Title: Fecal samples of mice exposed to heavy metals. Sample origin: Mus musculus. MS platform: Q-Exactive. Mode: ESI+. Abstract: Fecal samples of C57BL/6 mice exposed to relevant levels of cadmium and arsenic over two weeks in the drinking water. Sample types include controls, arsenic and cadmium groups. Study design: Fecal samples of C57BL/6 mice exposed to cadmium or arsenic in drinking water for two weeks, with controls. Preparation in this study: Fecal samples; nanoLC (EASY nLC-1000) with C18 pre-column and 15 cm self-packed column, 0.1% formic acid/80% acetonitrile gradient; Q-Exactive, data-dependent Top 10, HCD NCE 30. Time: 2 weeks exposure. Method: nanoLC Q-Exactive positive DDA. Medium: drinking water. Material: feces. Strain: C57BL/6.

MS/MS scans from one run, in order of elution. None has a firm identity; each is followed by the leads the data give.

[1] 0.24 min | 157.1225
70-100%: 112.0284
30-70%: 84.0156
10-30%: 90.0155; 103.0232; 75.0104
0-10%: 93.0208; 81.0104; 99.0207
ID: C9H17O2+; most likely C9H16O2 as [M+H]+. No structure assigned. Some main peaks are unassigned, so the spectrum may be mixed.

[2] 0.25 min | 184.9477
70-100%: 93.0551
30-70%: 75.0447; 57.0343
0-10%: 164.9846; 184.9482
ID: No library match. No confident formula.

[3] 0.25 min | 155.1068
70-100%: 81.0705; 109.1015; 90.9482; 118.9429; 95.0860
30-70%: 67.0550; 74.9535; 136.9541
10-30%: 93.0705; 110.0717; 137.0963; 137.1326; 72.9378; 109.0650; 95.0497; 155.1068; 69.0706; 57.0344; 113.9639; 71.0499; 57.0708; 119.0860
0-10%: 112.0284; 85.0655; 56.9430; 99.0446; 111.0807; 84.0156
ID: C9H15O2+; most likely C9H14O2 as [M+H]+. No structure assigned.
Peak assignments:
- m/z 57.0344 C3H5O+ (loss of C6H10O)
- m/z 57.0708 C4H9+ (loss of C5H6O2)
- m/z 67.0550 C5H7+ (loss of C4H8O2)
- m/z 69.0706 C5H9+ (loss of C4H6O2)
- m/z 71.0499 C4H7O+ (loss of C5H8O)
- m/z 81.0705 C6H9+ (loss of C3H6O2)
- m/z 85.0655 C5H9O+ (loss of C4H6O)
- m/z 93.0705 C7H9+ (loss of C2H6O2)
- m/z 95.0497 C6H7O+ (loss of C3H8O)
- m/z 95.0860 C7H11+ (loss of C2H4O2)
- m/z 99.0446 C5H7O2+ (loss of C4H8)
- m/z 109.0650 C7H9O+ (loss of C2H6O)
- m/z 109.1015 C8H13+ (loss of CH2O2)
- m/z 111.0807 C7H11O+ (loss of C2H4O)
- m/z 119.0860 C9H11+ (loss of 2 H2O)
- m/z 137.0963 C9H13O+ (loss of H2O)
- m/z 155.1068 C9H15O2+ precursor

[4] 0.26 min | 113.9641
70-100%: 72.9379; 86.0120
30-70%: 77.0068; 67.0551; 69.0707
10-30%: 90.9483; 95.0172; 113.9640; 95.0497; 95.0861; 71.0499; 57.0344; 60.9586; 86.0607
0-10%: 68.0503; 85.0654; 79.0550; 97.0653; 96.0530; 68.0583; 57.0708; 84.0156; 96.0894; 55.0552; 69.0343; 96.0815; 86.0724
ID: Probably not a sample metabolite as such: iron adduct ion, FeC2H4NO+. This scan alone may not settle the call.

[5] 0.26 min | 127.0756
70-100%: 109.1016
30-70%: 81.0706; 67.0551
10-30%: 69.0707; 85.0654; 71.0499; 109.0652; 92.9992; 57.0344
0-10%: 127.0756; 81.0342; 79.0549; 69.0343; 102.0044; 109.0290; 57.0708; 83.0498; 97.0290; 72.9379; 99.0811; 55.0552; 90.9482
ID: C7H11O2+; most likely C7H10O2 as [M+H]+. No structure assigned.
Peak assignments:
- m/z 55.0552 C4H7+ (loss of C3H4O2)
- m/z 57.0344 C3H5O+ (loss of C4H6O)
- m/z 57.0708 C4H9+ (loss of C3H2O2)
- m/z 67.0551 C5H7+ (loss of C2H4O2)
- m/z 69.0343 C4H5O+ (loss of C3H6O)
- m/z 69.0707 C5H9+ (loss of C2H2O2)
- m/z 71.0499 C4H7O+ (loss of C3H4O)
- m/z 79.0549 C6H7+ (loss of CH4O2)
- m/z 81.0342 C5H5O+ (loss of C2H6O)
- m/z 81.0706 C6H9+ (loss of CH2O2)
- m/z 83.0498 C5H7O+ (loss of C2H4O)
- m/z 85.0654 C5H9O+ (loss of C2H2O)
- m/z 97.0290 C5H5O2+ (loss of C2H6)
- m/z 99.0811 C6H11O+ (loss of CO)
- m/z 109.0652 C7H9O+ (loss of H2O)
- m/z 127.0756 C7H11O2+ precursor

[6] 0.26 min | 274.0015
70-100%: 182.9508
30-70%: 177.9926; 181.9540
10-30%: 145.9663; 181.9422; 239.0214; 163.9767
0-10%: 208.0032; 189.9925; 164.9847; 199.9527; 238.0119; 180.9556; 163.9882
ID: Reads as inorganic or metal-containing ion.

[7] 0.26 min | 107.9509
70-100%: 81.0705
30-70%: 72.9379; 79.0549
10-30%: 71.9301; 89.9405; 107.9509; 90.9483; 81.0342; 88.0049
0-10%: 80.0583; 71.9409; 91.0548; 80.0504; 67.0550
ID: Probably not a sample metabolite as such: iron adduct ion, FeH4O3+.

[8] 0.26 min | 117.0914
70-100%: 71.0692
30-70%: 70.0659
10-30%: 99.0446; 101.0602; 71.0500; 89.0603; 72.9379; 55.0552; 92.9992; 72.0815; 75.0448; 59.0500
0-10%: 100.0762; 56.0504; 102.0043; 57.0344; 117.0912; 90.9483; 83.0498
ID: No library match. No confident formula. Mass differences fit C2H4 to 89.0603, C3H6 to 75.0448, C2H6O to 71.0500. Low-mass fragments fit 101.0602 C5H9O2+, 89.0603 C4H9O2+, 75.0448 C3H7O2+, 72.0815 C4H10N+, 71.0500 C4H7O+, 70.0659 C4H8N+, 59.0500 C3H7O+, 57.0344 C3H5O+, 56.0504 C3H6N+, 55.0552 C4H7+.

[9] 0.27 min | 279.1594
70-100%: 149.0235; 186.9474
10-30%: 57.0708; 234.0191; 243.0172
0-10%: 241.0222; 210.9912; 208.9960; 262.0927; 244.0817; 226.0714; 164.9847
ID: Composition C16H23O4+; not identified further. This scan alone may not settle the call. Some main peaks are unassigned, so the spectrum may be mixed.

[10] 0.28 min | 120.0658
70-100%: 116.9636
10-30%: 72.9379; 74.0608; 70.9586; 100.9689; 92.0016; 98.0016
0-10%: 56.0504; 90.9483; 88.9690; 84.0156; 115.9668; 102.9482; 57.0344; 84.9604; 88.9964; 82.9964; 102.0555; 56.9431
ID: Composition C4H10NO3+; not identified further. Some main peaks are unassigned, so the spectrum may be mixed.

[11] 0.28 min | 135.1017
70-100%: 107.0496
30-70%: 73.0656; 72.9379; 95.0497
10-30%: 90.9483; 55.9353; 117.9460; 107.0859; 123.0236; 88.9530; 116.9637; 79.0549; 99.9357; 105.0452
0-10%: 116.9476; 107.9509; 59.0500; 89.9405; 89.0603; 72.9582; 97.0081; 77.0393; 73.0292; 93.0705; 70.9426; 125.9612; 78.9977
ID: C6H15O3+; most likely C6H14O3 as [M+H]+. No structure assigned. Some main peaks are unassigned, so the spectrum may be mixed.

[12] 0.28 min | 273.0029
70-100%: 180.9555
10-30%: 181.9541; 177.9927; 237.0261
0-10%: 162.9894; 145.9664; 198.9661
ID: Probably not a sample metabolite as such: iron adduct ion, FeC7H14O6Na+.

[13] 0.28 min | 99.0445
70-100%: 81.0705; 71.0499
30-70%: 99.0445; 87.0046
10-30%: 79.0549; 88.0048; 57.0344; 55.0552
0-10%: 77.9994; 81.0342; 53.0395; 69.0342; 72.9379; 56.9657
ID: Best ion formula, uncertain: C5H7O2+.

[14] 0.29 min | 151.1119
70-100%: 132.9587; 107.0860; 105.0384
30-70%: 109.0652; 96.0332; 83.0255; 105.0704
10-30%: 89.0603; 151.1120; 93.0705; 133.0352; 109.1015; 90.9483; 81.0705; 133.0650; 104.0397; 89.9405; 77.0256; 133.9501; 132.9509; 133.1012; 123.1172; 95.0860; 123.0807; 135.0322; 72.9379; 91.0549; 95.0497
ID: Composition C10H15O+; not identified further. Some main peaks are unassigned, so the spectrum may be mixed.

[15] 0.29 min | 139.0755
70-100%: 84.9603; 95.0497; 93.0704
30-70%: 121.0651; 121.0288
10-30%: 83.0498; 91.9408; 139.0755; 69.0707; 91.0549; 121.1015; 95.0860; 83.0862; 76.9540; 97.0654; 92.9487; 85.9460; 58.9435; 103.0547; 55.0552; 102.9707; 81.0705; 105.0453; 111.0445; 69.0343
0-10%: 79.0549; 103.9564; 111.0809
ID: C8H11O2+; most likely C8H10O2 as [M+H]+. No structure assigned.
Possible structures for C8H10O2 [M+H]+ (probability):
- 2-Phenoxyethanol, OCCOc1ccccc1 0.12
- 4-Hydroxyphenylethanol, OCCc1ccc(O)cc1 0.08
- none of these 0.80
Peak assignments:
- m/z 55.0552 C4H7+ (loss of C4H4O2)
- m/z 69.0343 C4H5O+ (loss of C4H6O)
- m/z 69.0707 C5H9+ (loss of C3H2O2)
- m/z 79.0549 C6H7+ (loss of C2H4O2)
- m/z 81.0705 C6H9+ (loss of C2H2O2)
- m/z 83.0498 C5H7O+ (loss of C3H4O)
- m/z 83.0862 C6H11+ (loss of C2O2)
- m/z 91.0549 C7H7+ (loss of CH4O2)
- m/z 93.0704 C7H9+ (loss of CH2O2)
- m/z 95.0497 C6H7O+ (loss of C2H4O)
- m/z 95.0860 C7H11+ (loss of CO2)
- m/z 97.0654 C6H9O+ (loss of C2H2O)
- m/z 103.0547 C8H7+ (loss of 2 H2O)
- m/z 111.0445 C6H7O2+ (loss of C2H4)
- m/z 111.0809 C7H11O+ (loss of CO)
- m/z 121.0651 C8H9O+ (loss of H2O)
- m/z 139.0755 C8H11O2+ precursor

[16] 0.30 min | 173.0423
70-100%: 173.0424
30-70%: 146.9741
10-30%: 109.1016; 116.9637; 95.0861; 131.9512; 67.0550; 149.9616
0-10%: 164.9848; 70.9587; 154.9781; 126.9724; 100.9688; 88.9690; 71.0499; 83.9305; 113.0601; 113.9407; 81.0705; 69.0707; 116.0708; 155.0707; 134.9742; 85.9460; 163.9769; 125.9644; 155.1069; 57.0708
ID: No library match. No confident formula. Low-mass fragments fit 71.0499 C4H7O+.

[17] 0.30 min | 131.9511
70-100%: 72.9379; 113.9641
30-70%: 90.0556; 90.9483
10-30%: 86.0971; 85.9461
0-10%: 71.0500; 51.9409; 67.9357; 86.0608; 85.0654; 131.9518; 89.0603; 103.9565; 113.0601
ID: Probably not a sample metabolite as such: iron adduct ion, FeC3H3NNa+.

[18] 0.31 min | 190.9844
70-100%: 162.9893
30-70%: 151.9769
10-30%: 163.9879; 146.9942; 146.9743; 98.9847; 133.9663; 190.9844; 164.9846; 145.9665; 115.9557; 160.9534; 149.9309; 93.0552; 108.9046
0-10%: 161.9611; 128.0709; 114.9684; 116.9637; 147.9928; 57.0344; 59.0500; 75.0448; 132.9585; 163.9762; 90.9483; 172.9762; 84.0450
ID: Reads as inorganic or metal-containing ion.

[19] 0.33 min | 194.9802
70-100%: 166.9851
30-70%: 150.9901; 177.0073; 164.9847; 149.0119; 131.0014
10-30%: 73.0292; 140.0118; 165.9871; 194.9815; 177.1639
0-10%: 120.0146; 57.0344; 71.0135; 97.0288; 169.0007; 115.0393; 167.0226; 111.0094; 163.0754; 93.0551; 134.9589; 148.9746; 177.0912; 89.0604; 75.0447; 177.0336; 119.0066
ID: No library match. No confident formula. Mass differences fit CO to 166.9851, CO2 to 150.9901.
